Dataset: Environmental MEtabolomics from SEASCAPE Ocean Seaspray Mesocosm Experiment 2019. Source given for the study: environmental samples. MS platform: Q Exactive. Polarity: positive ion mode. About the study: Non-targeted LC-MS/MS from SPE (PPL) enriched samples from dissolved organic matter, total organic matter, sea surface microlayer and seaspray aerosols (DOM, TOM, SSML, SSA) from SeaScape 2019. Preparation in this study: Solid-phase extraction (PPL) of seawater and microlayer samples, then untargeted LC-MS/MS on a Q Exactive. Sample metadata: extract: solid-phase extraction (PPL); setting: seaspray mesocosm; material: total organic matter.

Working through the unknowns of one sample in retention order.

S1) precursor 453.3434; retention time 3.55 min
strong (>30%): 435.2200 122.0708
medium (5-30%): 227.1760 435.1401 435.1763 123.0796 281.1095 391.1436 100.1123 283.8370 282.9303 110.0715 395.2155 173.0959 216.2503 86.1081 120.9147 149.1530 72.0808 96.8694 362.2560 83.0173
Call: By mass alone: 122.0708 C6H8N3+, 110.0715 C5H8N3+, 100.1123 C6H14N+, 72.0808 C4H10N+.

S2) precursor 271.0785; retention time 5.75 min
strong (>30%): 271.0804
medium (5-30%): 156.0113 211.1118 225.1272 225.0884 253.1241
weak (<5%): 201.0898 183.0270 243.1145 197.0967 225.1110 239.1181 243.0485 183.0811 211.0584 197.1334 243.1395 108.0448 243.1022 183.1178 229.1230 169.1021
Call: Probably not a sample metabolite as such: calcium adduct ion, CaC10H19N2O2S+.

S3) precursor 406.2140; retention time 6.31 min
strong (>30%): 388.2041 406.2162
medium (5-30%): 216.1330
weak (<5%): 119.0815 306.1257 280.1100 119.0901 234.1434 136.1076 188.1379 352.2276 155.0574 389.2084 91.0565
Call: Ion C23H33ClNO3+, likely [M+H]+ of C23H32ClNO3; structure open.
Ranked candidates for C23H32ClNO3 [M+H]+: halichlorine, CC1C=CC(O)C=C(Cl)CCOC(=O)C2=CCC3CCCC4(CCCC14)N3C2: 0.18 | not listed: 0.82
Peaks: 388.2041 = C23H31ClNO2+ (loss of H2O) | 406.2162 = precursor

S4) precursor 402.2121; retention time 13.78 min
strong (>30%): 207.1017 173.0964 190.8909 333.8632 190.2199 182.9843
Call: Tentative composition C19H32NO8+.

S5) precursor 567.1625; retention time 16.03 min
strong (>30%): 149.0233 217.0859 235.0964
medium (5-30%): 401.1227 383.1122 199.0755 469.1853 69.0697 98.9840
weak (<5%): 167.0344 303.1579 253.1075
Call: Tentative composition C28H32KO10+. This ion alone may not settle the call.
Peaks: 69.0697 = C5H9+ | 98.9840 = C2H4KO2+ | 149.0233 = C8H5O3+ | 167.0344 = C8H7O4+ | 199.0755 = C13H11O2+ | 217.0859 = C13H13O3+ | 235.0964 = C13H15O4+ | 383.1122 = C21H19O7+ (loss of C7H13KO3) | 401.1227 = C21H21O8+ (loss of C7H11KO2) | 469.1853 = C26H29O8+ (loss of C2H3KO2)
